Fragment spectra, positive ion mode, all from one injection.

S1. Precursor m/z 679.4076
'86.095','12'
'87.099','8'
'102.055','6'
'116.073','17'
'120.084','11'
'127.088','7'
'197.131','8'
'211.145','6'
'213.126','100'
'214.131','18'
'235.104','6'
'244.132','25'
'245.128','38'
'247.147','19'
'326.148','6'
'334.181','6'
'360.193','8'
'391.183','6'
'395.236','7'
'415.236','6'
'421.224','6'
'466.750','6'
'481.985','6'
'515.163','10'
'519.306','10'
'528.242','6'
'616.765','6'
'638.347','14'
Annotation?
Small ions: 127.088 C6H11N2O+, 102.055 C4H8NO2+, 86.095 C5H12N+. No formula scored well. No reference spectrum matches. RT = 3.0 min

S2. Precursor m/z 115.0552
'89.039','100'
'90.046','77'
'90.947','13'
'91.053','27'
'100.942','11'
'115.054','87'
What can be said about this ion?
Ion formula probably C9H7+. (p = 0.55). RT = 2.1 min.
Assigned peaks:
115.054: C9H7+ precursor
90.046: C7H6+•
89.039: C7H5+ (C2H2 lost)

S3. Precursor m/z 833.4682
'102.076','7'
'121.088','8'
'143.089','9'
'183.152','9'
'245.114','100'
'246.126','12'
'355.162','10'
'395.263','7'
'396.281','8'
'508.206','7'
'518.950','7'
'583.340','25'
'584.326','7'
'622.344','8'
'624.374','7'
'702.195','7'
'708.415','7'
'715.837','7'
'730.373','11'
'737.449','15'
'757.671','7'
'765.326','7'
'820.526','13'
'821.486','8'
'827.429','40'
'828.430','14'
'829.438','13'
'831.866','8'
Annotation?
No formula scored well. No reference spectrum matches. RT = 3.3 min

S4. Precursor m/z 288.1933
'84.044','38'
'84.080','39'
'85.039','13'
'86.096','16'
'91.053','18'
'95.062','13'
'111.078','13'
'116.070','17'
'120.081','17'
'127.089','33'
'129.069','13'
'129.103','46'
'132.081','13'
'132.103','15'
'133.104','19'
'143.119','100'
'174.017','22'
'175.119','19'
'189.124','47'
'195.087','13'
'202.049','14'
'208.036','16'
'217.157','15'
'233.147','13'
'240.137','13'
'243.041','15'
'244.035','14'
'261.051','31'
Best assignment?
Ion formula probably C13H26N3O4+. This scan alone may not settle the call. RT = 2.1 min

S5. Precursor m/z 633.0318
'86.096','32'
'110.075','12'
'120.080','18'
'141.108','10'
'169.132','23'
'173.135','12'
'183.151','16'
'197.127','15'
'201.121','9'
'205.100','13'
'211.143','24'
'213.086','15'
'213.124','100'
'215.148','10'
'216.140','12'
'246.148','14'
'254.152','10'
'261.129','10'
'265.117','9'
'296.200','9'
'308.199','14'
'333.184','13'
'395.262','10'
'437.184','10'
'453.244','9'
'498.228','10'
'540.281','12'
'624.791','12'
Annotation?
Small ions: 120.080 C8H10N+, 86.096 C5H12N+. Often a marker: 120.080 (phenylalanine immonium), 86.096 (leucine or isoleucine immonium); isomers are possible. No formula scored well. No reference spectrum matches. RT = 3.0 min

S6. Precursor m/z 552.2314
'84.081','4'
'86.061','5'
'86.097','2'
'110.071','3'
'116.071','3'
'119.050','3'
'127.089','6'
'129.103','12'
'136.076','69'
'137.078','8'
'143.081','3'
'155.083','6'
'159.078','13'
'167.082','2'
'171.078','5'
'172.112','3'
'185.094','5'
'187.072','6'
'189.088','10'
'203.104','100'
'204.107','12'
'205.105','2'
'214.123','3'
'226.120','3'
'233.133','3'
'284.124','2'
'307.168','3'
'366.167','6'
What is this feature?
[M+H]+ of C24H33N5O10; a weak lead is CC(NC(=O)C(N)CC(=O)O)C(=O)NC(Cc1ccc(O)cc1)C(=O)N1CCCC1C(=O)NC(CO)C(=O)O or something close to it. (p = 0.51). RT = 2.3 min.
Possible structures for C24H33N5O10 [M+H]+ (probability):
CC(NC(=O)C(N)CC(=O)O)C(=O)NC(Cc1ccc(O)cc1)C(=O)N1CCCC1C(=O)NC(CO)C(=O)O: 0.07
NCC(=O)NC(CCC(=O)O)C(=O)NC(Cc1ccc(O)cc1)C(=O)N1CCCC1C(=O)NC(CO)C(=O)O (in silico): 0.03
none of these: 0.90
Assigned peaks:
203.104: C8H15N2O4+
189.088: C7H13N2O4+
187.072: C7H11N2O4+
159.078: C9H9N3+•
136.076: C8H10NO+
129.103: C6H13N2O+

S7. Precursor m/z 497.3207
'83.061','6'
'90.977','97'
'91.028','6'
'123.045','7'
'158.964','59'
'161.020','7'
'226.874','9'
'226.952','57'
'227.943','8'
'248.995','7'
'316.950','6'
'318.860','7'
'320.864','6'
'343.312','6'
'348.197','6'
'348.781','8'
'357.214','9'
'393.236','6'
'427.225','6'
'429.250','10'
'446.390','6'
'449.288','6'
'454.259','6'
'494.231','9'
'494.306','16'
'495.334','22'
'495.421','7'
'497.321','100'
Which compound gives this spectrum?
Small ions: 123.045 C7H7O2+, 91.028 C5H3N2+. No formula scored well. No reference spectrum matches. RT = 6.8 min

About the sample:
Species: Prevotella melaninogenica
Instrument: maXis
Preparation in this study: Cultures frozen, freeze-thawed, extracted with methanol, dried and resuspended in 50% methanol with sulfadimethoxine. Thermo UltiMate UPLC, Kinetex polar C18, Bruker maXis HD Q-ToF, positive ESI MS/MS.
This injection: strain: Prevotella melaninogenica D18; medium: reinforced clostridial medium with bile salts; extract: methanol; material: bacterial culture; time: 72 h anaerobic incubation; method: polar C18 reverse phase, positive ESI, maXis Q-ToF
Data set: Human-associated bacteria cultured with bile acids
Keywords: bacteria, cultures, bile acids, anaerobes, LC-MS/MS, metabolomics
